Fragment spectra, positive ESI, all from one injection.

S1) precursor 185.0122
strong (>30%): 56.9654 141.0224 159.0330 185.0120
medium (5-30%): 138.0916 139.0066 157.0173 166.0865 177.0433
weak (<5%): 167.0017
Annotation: Reads as calcium adduct ion (CaC6H9O4+). RT = 0.7 min

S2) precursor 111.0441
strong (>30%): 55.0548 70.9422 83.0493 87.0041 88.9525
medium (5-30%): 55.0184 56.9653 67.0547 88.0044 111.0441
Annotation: Ion formula C6H7O2+; adduct and structure open. Much of the strong signal is not assigned to this ion. RT = 0.7 min

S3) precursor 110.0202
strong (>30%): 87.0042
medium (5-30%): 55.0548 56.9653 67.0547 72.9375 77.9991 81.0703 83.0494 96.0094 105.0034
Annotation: Reads as magnesium adduct ion (MgC2H4N3O+). This scan alone may not settle the call. RT = 0.7 min

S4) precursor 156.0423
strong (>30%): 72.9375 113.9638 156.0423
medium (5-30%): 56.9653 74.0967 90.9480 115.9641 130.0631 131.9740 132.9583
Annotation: Ion formula probably C8H7NNaO+. This ion alone may not settle the call. Much of the strong signal is not assigned to this ion. RT = 1.0 min

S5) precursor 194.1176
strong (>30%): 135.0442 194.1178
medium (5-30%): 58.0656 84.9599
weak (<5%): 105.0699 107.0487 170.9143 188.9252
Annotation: Tentatively (4-carboxyphenyl)methyl-trimethylazanium, C[N+](C)(C)Cc1ccc(C(=O)O)cc1 (C11H16NO2, [M]+). RT = 1.1 min.
Fragment ions: 194.1178 C11H16NO2+ (precursor); 135.0442 C8H7O2+ (C3H9N lost); 107.0487 C7H7O+ (C4H9NO lost); 105.0699 C8H9+ (C3H7NO2 lost); 58.0656 C3H8N+
Candidates for C11H16NO2 [M]+, with the chance of each: (4-carboxyphenyl)methyl-trimethylazanium, C[N+](C)(C)Cc1ccc(C(=O)O)cc1, p=0.57; (3-carboxyphenyl)methyl-trimethylazanium, C[N+](C)(C)Cc1cccc(C(=O)O)c1, p=0.06; something else, p=0.37

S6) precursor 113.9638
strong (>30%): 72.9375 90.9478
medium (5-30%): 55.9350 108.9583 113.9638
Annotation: Reads as inorganic or metal-containing ion. RT = 1.1 min

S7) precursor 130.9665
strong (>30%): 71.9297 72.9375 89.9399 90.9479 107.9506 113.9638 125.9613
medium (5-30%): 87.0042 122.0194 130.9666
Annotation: Reads as inorganic or metal-containing ion. RT = 1.1 min

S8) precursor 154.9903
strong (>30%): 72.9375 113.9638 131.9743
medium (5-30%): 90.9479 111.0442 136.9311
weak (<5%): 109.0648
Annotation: Reads as inorganic or metal-containing ion. RT = 1.1 min

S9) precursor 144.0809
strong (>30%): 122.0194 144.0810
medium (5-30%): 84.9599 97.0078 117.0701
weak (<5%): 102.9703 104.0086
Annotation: Ion formula probably C10H10N+. Possibly formed in the source. Much of the strong signal is not assigned to this ion. RT = 1.1 min

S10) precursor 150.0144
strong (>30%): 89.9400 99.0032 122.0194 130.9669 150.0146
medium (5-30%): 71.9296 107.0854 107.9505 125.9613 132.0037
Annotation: Neutral losses: H2O to 132.0037, CO to 122.0194. No formula scored well. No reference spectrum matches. RT = 1.2 min

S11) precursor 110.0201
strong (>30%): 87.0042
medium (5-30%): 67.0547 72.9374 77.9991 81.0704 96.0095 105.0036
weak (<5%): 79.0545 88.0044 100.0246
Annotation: Reads as magnesium adduct ion (MgC2H4N3O+). This scan alone may not settle the call. RT = 1.2 min

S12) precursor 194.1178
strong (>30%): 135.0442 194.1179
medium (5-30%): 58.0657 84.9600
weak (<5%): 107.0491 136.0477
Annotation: Tentatively (4-carboxyphenyl)methyl-trimethylazanium, C[N+](C)(C)Cc1ccc(C(=O)O)cc1 (C11H16NO2, [M]+). RT = 1.6 min.
Fragment ions: 194.1179 C11H16NO2+ (precursor); 135.0442 C8H7O2+ (C3H9N lost); 107.0491 C7H7O+ (C4H9NO lost); 58.0657 C3H8N+
Candidates for C11H16NO2 [M]+, with the chance of each: (4-carboxyphenyl)methyl-trimethylazanium, C[N+](C)(C)Cc1ccc(C(=O)O)cc1, p=0.57; (3-carboxyphenyl)methyl-trimethylazanium, C[N+](C)(C)Cc1cccc(C(=O)O)c1, p=0.06; something else, p=0.37

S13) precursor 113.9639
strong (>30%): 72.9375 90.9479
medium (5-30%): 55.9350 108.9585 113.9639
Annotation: Reads as inorganic or metal-containing ion. RT = 1.6 min

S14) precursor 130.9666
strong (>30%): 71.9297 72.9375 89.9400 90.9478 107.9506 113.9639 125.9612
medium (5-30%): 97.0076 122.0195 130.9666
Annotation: Reads as iron adduct ion (FeC2H5NO2+). RT = 1.6 min

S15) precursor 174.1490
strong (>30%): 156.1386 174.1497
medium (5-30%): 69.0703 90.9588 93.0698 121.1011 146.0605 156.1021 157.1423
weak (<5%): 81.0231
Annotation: Tentatively 9-aminononanoic acid, NCCCCCCCCC(=O)O (C9H19NO2, [M+H]+). RT = 1.7 min.
Fragment ions: 174.1497 C9H20NO2+ (precursor); 156.1386 C9H18NO+ (H2O lost); 121.1011 C9H13+ (2 H2O + NH3 lost); 93.0698 C7H9+ (C2H11NO2 lost); 69.0703 C5H9+
Candidates for C9H19NO2 [M+H]+, with the chance of each: 9-aminononanoic acid, NCCCCCCCCC(=O)O, p=0.64; something else, p=0.36

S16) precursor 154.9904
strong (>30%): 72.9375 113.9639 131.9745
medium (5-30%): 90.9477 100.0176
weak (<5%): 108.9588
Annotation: Reads as inorganic or metal-containing ion. RT = 1.8 min

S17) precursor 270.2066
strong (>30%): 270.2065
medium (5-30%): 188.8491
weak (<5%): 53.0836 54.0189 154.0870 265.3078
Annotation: Ion formula probably C15H28NO3+. RT = 2.0 min

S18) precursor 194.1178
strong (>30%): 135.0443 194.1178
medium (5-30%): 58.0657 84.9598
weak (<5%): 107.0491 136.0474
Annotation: Tentatively (4-carboxyphenyl)methyl-trimethylazanium, C[N+](C)(C)Cc1ccc(C(=O)O)cc1 (C11H16NO2, [M]+). RT = 2.1 min.
Fragment ions: 194.1178 C11H16NO2+ (precursor); 135.0443 C8H7O2+ (C3H9N lost); 107.0491 C7H7O+ (C4H9NO lost); 58.0657 C3H8N+
Candidates for C11H16NO2 [M]+, with the chance of each: (4-carboxyphenyl)methyl-trimethylazanium, C[N+](C)(C)Cc1ccc(C(=O)O)cc1, p=0.57; (3-carboxyphenyl)methyl-trimethylazanium, C[N+](C)(C)Cc1cccc(C(=O)O)c1, p=0.06; something else, p=0.37

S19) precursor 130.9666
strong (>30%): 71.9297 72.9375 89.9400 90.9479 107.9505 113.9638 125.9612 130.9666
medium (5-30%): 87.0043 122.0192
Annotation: Reads as iron adduct ion (FeC2H5NO2+). RT = 2.1 min

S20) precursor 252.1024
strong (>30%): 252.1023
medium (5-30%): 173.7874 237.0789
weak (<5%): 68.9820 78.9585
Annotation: Ion formula probably C16H14NO2+. This scan alone may not settle the call. RT = 2.1 min.
Fragment ions: 252.1023 C16H14NO2+ (precursor); 237.0789 C15H11NO2+•

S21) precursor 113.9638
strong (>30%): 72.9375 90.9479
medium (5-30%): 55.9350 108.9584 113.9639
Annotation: Reads as inorganic or metal-containing ion. RT = 2.1 min

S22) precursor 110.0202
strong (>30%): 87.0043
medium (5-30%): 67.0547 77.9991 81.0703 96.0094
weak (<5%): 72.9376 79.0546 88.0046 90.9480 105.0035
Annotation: Reads as magnesium adduct ion (MgC2H4N3O+). This scan alone may not settle the call. RT = 2.3 min

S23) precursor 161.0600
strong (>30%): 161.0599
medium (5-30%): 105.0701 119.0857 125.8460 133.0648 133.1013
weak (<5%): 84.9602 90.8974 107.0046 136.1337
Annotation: Ion formula C10H9O2+; adduct and structure open. RT = 2.3 min

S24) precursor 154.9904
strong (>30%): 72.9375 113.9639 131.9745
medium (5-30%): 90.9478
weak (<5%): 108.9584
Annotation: Reads as inorganic or metal-containing ion. RT = 2.4 min

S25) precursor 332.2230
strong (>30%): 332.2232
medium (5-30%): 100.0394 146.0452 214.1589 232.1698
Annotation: Ion formula probably C20H30NO3+. This scan alone may not settle the call. RT = 2.4 min.
Fragment ions: 332.2232 C20H30NO3+ (precursor); 232.1698 C15H22NO+; 214.1589 C15H20N+; 100.0394 C4H6NO2+

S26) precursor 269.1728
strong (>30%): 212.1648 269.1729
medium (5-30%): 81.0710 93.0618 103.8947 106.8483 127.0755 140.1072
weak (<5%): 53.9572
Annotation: No formula scored well. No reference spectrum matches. RT = 2.5 min

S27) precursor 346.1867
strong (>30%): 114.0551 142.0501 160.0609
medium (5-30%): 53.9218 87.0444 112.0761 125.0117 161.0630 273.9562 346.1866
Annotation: Small ions: 160.0609 C6H10NO4+, 142.0501 C6H8NO3+, 114.0551 C5H8NO2+, 112.0761 C6H10NO+, 87.0444 C4H7O2+. No formula scored well. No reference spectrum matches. RT = 2.5 min

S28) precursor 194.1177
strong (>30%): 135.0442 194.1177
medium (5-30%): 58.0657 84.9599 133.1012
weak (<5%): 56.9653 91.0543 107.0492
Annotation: Tentatively (4-carboxyphenyl)methyl-trimethylazanium, C[N+](C)(C)Cc1ccc(C(=O)O)cc1 (C11H16NO2, [M]+). RT = 2.6 min.
Fragment ions: 194.1177 C11H16NO2+ (precursor); 135.0442 C8H7O2+ (C3H9N lost); 133.1012 C10H13+ (CH3NO2 lost); 107.0492 C7H7O+ (C4H9NO lost); 58.0657 C3H8N+
Candidates for C11H16NO2 [M]+, with the chance of each: (4-carboxyphenyl)methyl-trimethylazanium, C[N+](C)(C)Cc1ccc(C(=O)O)cc1, p=0.56; (3-carboxyphenyl)methyl-trimethylazanium, C[N+](C)(C)Cc1cccc(C(=O)O)c1, p=0.06; something else, p=0.38

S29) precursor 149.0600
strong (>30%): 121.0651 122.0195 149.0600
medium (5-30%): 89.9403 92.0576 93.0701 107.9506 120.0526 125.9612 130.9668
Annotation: Ion formula C9H9O2+; adduct and structure open. RT = 2.6 min

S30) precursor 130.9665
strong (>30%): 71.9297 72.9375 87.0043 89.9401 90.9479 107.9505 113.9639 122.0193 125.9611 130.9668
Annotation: Reads as iron adduct ion (FeC2H5NO2+). RT = 2.6 min

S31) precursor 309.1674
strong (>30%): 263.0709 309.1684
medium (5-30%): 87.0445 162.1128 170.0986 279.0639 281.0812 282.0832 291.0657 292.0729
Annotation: Ion formula C15H26NaO5+; adduct and structure open. This ion alone may not settle the call. RT = 2.6 min

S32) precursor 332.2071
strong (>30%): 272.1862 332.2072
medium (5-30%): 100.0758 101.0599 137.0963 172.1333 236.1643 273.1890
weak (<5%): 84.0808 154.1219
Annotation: C16H30NO6+; most likely C16H29NO6 as [M+H]+. No structure assigned. RT = 2.7 min.
Fragment ions: 332.2072 C16H30NO6+ (precursor); 272.1862 C14H26NO4+ (C2H4O2 lost); 236.1643 C14H22NO2+ (C2H8O4 lost); 172.1333 C9H18NO2+; 154.1219 C9H16NO+; 137.0963 C9H13O+; 101.0599 C5H9O2+; 100.0758 C5H10NO+; 84.0808 C5H10N+

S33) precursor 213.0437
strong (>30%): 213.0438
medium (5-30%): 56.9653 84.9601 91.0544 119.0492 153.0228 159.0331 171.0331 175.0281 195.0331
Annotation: Reads as calcium adduct ion (CaC8H13O4+). RT = 2.7 min

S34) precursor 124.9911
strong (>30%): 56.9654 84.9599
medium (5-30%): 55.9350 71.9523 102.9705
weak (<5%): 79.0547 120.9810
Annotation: Reads as inorganic or metal-containing ion. RT = 2.7 min

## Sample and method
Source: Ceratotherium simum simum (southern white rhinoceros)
Acquired on: Q Exactive
Sample metadata: material: feces; latitude and longitude as deposited: 32.88 N, 117.23 W; extract: methanol-water (1:1); health: healthy; method: C18 reverse phase, positive ESI, Q Exactive; setting: zoo; sex: female
Dataset: SD Zoo - Rhino fecal samples 2019
